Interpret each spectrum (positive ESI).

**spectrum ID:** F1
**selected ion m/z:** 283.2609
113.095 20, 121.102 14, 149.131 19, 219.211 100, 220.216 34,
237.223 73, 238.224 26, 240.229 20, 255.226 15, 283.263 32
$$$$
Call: Likely the lipid FA 16:1 ethyl ester (C18H34O2, [M+H]+). Confidence 0.75. Retention time: 592 s.
Annotated peaks: 283.263 precursor; 237.223 C16H29O+ (C2H6O lost); 219.211 C16H27+ (C2H8O2 lost); 149.131 C11H17+ (C7H18O2 lost); 121.102 C9H13+ (C9H22O2 lost); 113.095 C7H13O+ (C11H22O lost)

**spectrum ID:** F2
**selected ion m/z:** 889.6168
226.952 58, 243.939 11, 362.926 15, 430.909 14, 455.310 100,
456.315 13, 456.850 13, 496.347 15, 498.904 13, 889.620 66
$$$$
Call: Tentative composition C46H90NaO14+. This ion alone may not settle the call. Retention time: 659 s.

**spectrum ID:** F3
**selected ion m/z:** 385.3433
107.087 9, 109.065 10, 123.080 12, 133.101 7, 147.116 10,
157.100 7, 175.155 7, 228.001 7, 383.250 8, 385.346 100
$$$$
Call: Tentative composition C27H45O+. A better scan would help confirm this. Retention time: 703 s.

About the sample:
Sample origin: Cyanobacteria
Instrument: maXis
Preparation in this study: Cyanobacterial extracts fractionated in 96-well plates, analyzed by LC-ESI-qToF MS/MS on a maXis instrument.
Study design: A library of chromatographic fractions from cyanobacteria collections was profiled by LC-MS/MS for molecular networking and natural product discovery. Runs are plate-well fractions plus DMSO and solvent blanks; no treatment comparison is designed.
Method: LC-ESI-qToF MS/MS, maXis
Dataset: Cyanobacteria
